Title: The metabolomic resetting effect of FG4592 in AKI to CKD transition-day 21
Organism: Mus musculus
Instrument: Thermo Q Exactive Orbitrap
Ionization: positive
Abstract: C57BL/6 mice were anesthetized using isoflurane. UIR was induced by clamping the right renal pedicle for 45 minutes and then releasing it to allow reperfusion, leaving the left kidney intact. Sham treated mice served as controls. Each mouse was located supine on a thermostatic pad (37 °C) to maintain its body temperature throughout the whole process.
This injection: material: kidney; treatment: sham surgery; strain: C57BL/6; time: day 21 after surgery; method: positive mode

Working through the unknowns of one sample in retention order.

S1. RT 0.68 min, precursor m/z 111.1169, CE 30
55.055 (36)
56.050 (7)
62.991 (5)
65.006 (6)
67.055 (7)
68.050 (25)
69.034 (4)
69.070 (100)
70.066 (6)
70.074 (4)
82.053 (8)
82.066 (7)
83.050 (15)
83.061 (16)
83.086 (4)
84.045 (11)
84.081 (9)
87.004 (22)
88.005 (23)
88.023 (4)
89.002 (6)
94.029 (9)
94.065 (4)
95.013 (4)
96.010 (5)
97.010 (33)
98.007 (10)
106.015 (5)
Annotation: Ion formula C8H15+; adduct and structure open. The spectrum may be mixed.

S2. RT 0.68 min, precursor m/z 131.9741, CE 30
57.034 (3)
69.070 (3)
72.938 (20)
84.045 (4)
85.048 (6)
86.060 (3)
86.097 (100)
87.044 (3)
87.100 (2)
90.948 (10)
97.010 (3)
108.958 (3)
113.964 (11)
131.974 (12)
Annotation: Reads as iron adduct ion (FeC2H6NO2+). The spectrum may be mixed.

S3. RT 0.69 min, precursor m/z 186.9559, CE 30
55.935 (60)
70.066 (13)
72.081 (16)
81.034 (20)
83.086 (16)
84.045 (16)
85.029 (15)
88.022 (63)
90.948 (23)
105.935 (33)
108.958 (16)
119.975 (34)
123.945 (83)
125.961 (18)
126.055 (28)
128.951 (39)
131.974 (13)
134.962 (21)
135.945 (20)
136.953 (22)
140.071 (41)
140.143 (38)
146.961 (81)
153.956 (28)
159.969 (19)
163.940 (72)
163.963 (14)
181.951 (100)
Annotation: Likely inorganic or metal-containing ion.

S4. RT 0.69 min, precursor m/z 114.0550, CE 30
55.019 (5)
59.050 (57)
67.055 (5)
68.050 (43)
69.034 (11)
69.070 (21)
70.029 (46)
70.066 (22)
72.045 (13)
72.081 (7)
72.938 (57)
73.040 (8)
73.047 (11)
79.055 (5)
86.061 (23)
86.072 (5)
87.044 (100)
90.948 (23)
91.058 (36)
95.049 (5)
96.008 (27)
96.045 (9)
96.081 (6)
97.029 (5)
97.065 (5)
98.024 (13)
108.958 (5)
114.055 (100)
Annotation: Ion C5H8NO2+, likely [M+H]+ of C5H7NO2; structure open. The spectrum may be mixed.
Peak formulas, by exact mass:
m/z 55.019 C3H3O+ loss of C2H5NO
m/z 59.050 C3H7O+ loss of C2HNO
m/z 68.050 C4H6N+ loss of CH2O2
m/z 69.034 C4H5O+ loss of CH3NO
m/z 70.029 C3H4NO+ loss of C2H4O
m/z 70.066 C4H8N+ loss of CO2
m/z 72.045 C3H6NO+ loss of C2H2O
m/z 86.061 C4H8NO+ loss of CO
m/z 87.044 C4H7O2+ loss of HCN
m/z 96.045 C5H6NO+ loss of H2O
m/z 97.029 C5H5O2+ loss of NH3
m/z 98.024 C4H4NO2+ loss of CH4
m/z 114.055 C5H8NO2+ precursor

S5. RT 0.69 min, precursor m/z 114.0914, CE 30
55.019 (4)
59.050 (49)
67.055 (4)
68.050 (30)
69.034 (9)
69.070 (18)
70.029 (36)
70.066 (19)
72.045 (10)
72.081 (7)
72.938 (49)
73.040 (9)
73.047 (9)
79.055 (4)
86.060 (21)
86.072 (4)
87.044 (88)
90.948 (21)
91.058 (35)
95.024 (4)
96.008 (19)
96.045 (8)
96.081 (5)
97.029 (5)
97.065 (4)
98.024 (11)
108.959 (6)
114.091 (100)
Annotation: Ion C6H12NO+, likely [M+H]+ of C6H11NO; structure open. The spectrum may be mixed.

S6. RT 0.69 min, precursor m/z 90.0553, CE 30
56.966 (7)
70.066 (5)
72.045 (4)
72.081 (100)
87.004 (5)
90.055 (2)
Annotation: Ion formula C3H8NO2+; adduct and structure open. Much of the strong signal is not assigned to this ion. The spectrum may be mixed.

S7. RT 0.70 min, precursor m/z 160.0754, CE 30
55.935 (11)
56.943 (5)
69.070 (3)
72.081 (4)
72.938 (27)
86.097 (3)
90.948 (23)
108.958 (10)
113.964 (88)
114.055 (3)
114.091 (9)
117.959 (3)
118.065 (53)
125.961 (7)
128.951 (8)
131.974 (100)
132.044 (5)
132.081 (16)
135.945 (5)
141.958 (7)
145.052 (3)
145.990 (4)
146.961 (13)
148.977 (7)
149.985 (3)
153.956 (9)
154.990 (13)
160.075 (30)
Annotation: Ion formula probably C10H10NO+. The call may need more than this one scan. Much of the strong signal is not assigned to this ion. The spectrum may be mixed.

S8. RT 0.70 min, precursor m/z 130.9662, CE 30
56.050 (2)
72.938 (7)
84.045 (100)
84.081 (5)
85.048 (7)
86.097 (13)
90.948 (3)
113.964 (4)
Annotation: Unknown. The spectrum may be mixed.

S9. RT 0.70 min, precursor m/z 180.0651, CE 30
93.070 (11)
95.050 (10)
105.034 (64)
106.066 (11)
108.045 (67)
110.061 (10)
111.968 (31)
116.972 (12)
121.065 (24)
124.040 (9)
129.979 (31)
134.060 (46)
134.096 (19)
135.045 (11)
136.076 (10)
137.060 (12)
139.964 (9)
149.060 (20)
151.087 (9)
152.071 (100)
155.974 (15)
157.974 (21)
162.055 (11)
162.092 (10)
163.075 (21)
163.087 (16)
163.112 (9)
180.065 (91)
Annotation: Ion C9H10NO3+, likely [M+H]+ of C9H9NO3; structure open. The spectrum may be mixed.
Peak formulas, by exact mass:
m/z 93.070 C7H9+ loss of C2HNO3
m/z 95.050 C6H7O+ loss of C3H3NO2
m/z 105.034 C7H5O+ loss of C2H5NO2
m/z 106.066 C7H8N+ loss of C2H2O3
m/z 108.045 C6H6NO+ loss of C3H4O2
m/z 110.061 C6H8NO+ loss of C3H2O2
m/z 121.065 C8H9O+ loss of CHNO2
m/z 124.040 C6H6NO2+ loss of C3H4O
m/z 134.060 C8H8NO+ loss of CH2O2
m/z 135.045 C8H7O2+ loss of CH3NO
m/z 136.076 C8H10NO+ loss of CO2
m/z 137.060 C8H9O2+ loss of HNCO
m/z 152.071 C8H10NO2+ loss of CO
m/z 162.055 C9H8NO2+ loss of H2O
m/z 180.065 C9H10NO3+ precursor
Ranked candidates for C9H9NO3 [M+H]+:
Hippuric acid, O=C(O)CNC(=O)c1ccccc1, p=0.06
CC1C(=O)OCc2ccc(C=O)n21, p=0.06
N-(3,4-dihydroxyphenyl)prop-2-enamide, C=CC(=O)Nc1ccc(O)c(O)c1, p=0.04
none of these, p=0.84

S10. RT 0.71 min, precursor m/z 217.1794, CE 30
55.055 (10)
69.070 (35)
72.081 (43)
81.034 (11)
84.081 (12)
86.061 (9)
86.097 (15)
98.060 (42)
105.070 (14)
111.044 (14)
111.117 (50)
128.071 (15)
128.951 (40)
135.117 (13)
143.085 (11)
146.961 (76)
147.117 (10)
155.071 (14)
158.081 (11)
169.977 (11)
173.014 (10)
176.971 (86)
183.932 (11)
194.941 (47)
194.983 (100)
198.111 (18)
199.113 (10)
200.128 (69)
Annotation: By mass alone: 111.117 C8H15+, 69.070 C5H9+, 55.055 C4H7+.

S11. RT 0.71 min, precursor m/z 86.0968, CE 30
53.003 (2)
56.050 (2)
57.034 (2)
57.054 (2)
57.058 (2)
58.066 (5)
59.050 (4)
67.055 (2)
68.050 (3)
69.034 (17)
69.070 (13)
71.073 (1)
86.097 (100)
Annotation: Ion C5H12N+, likely [M+H]+ of C5H11N; structure open.

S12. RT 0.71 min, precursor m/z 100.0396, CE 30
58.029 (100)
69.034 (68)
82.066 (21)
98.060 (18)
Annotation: Ion formula probably C4H6NO2+. The spectrum may be mixed.

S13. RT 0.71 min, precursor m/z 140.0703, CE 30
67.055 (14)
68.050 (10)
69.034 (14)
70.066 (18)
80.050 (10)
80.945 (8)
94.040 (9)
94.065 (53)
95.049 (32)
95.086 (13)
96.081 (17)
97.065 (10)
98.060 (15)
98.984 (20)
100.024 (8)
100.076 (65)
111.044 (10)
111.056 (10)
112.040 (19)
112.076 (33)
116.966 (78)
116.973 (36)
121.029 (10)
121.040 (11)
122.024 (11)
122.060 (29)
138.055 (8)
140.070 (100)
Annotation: Ion formula C7H10NO2+; adduct and structure open. The spectrum may be mixed.
Peak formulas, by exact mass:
m/z 67.055 C5H7+ loss of C2H3NO2
m/z 68.050 C4H6N+ loss of C3H4O2
m/z 69.034 C4H5O+ loss of C3H5NO
m/z 70.066 C4H8N+ loss of C3H2O2
m/z 80.050 C5H6N+ loss of C2H4O2
m/z 94.065 C6H8N+ loss of CH2O2
m/z 95.049 C6H7O+ loss of CH3NO
m/z 96.081 C6H10N+ loss of CO2
m/z 97.065 C6H9O+ loss of HNCO
m/z 98.060 C5H8NO+ loss of C2H2O
m/z 111.044 C6H7O2+ loss of CH3N
m/z 112.040 C5H6NO2+ loss of C2H4
m/z 112.076 C6H10NO+ loss of CO
m/z 122.060 C7H8NO+ loss of H2O
m/z 140.070 C7H10NO2+ precursor

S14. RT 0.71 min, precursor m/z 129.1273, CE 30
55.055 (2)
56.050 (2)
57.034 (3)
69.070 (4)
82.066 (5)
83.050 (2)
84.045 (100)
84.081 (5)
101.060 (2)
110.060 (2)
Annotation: Ion formula probably C8H17O+. Much of the strong signal is not assigned to this ion. The spectrum may be mixed.

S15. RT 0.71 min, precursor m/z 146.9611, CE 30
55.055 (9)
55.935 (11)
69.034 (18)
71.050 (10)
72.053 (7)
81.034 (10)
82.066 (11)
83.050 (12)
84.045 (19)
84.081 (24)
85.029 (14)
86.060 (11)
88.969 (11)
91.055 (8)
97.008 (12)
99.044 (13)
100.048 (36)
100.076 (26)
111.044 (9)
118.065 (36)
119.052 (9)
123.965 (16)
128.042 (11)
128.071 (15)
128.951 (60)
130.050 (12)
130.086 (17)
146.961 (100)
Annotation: Losses from the precursor: H2O to 128.951. The spectrum may be mixed.

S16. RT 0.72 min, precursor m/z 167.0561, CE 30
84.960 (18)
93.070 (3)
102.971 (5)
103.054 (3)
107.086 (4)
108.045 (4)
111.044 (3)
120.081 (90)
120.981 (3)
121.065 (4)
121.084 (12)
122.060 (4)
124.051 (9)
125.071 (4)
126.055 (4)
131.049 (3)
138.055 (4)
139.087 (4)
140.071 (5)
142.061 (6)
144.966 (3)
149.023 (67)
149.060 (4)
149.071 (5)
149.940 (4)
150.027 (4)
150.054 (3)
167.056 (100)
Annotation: Ion C6H7N4O2+, likely [M+H]+ of C6H6N4O2; structure open. The spectrum may be mixed.

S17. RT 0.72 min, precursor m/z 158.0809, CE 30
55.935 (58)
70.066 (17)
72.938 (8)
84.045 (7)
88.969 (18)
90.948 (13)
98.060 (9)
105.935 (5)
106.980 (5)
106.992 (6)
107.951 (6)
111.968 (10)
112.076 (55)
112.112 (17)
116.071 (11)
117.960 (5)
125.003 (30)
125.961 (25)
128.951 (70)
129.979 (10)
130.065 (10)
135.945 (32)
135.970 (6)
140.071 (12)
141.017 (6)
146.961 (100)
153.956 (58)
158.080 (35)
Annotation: Ion formula C7H12NO3+; adduct and structure open. This ion alone may not settle the call. Much of the strong signal is not assigned to this ion. The spectrum may be mixed.

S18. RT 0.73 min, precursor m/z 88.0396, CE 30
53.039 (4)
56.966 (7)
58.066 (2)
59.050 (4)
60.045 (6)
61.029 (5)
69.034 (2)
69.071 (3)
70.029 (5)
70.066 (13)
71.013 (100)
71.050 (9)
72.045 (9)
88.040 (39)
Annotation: Ion formula probably C3H6NO2+. Possibly formed in the source.
Peak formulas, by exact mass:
m/z 60.045 C2H6NO+ loss of CO
m/z 61.029 C2H5O2+ loss of HCN
m/z 70.029 C3H4NO+ loss of H2O
m/z 71.013 C3H3O2+ loss of NH3
m/z 88.040 C3H6NO2+ precursor

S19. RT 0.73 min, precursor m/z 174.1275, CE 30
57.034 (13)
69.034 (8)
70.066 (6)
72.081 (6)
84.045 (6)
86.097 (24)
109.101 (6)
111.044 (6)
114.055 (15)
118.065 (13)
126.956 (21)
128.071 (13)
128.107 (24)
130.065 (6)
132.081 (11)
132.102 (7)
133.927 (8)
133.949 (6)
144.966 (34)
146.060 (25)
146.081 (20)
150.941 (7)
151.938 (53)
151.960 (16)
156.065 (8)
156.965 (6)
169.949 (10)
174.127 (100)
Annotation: Ion formula probably C12H16N+. The spectrum may be mixed.
